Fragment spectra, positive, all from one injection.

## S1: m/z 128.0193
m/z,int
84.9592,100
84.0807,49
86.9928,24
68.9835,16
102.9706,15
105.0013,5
Reads as inorganic or metal-containing ion. Confidence 0.80. RT = 0.2 min

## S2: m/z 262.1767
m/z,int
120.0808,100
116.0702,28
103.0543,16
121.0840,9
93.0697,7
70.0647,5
By mass alone: 116.0702 C5H10NO2+, 93.0697 C7H9+. Ranked ion formulas (unconfirmed): C11H24N3O4+ (score 0.39, explains 82%). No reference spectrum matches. RT = 2.6 min

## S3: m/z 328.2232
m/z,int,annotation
120.0803,100,C8H10N+
185.1661,15,
136.0758,14,C8H10NO+
86.0959,12,C5H12N+
103.0532,12,C8H7+
116.0712,12,C5H10NO2+
72.0788,10,
84.0811,8,C5H10N+
165.0551,7,C9H9O3+
121.0848,7,
187.1439,6,C9H19N2O2+
147.0440,4,C9H7O2+
173.1279,4,
175.1165,3,
Tentatively Leu-Val-Pro, CC(C)CC(N)C(=O)NC(C(=O)N1CCCC1C(=O)O)C(C)C or a related isomer (C16H29N3O4, [M+H]+). Class: Carboxylic acids and derivatives. Confidence 0.52. RT = 2.7 min.
Possible structures for C16H29N3O4 [M+H]+ (probability): 15% Val-Ile-Pro, CCC(C)C(NC(=O)C(N)C(C)C)C(=O)N1CCCC1C(=O)O | 14% Val-Leu-Pro, CC(C)CC(NC(=O)C(N)C(C)C)C(=O)N1CCCC1C(=O)O | 8% Leu-Val-Pro, CC(C)CC(N)C(=O)NC(C(=O)N1CCCC1C(=O)O)C(C)C | 5% Ile-Val-Pro, CCC(C)C(N)C(=O)NC(C(=O)N1CCCC1C(=O)O)C(C)C | 58% something else

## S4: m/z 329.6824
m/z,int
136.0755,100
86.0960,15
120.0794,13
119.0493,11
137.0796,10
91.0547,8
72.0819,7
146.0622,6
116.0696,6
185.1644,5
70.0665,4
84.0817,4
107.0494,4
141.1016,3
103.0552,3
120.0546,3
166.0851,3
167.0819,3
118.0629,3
By mass alone: 91.0547 C7H7+, 86.0960 C5H12N+. Possible markers: 86.0960 (leucine or isoleucine immonium). Formula: undetermined. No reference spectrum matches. RT = 2.9 min

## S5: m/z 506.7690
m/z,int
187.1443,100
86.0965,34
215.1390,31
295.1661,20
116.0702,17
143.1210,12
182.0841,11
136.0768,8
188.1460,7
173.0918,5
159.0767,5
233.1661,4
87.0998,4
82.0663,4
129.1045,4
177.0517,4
By mass alone: 173.0918 C7H13N2O3+, 116.0702 C5H10NO2+, 86.0965 C5H12N+. Possible markers: 86.0965 (leucine or isoleucine immonium). Formula: undetermined. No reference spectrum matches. RT = 3.2 min

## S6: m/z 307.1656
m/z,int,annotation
164.0700,100,C9H10NO2+
136.0760,61,C8H10NO+
138.0910,44,C8H12NO+
152.0710,9,C8H10NO2+
137.0770,7,
165.0733,7,
129.1032,7,
124.0718,7,
139.0950,6,
120.0821,6,
122.0583,4,
182.0807,3,
Ion formula C16H23N2O4+; adduct and structure open. A better scan would help confirm this. Confidence 0.90. RT = 3.5 min

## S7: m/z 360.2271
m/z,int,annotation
206.1169,100,C12H16NO2+
235.1439,35,C13H19N2O2+
166.0862,19,C9H12NO2+
86.0976,18,
218.1183,18,C13H16NO2+
180.1027,12,
227.0594,11,
217.1333,10,C13H17N2O+
175.1254,8,
207.1226,8,
219.1189,7,
263.0857,6,
220.1325,6,C13H18NO2+
236.1432,5,C17H18N+
132.1028,5,
283.1844,5,
132.0784,5,
161.0917,5,C6H13N2O3+
Ion formula probably C20H30N3O3+. Confidence 0.73. RT = 3.7 min

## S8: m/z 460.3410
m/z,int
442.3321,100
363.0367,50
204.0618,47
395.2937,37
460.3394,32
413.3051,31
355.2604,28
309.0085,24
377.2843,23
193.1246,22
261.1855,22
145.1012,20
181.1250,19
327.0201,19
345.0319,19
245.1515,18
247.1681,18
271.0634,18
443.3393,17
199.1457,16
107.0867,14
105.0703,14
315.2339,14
Ion formula probably C28H46NO4+. RT = 4.4 min

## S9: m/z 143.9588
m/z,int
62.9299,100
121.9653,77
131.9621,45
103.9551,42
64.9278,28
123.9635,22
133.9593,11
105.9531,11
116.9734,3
Reads as inorganic or metal-containing ion. Confidence 0.80. RT = 9.1 min

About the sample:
Species: Acinonyx jubatus
MS platform: maXis
Sample: health: healthy; method: C18 positive ESI maXis; time: DAY 20; treatment: diet change to new meat diet; material: feces
Study: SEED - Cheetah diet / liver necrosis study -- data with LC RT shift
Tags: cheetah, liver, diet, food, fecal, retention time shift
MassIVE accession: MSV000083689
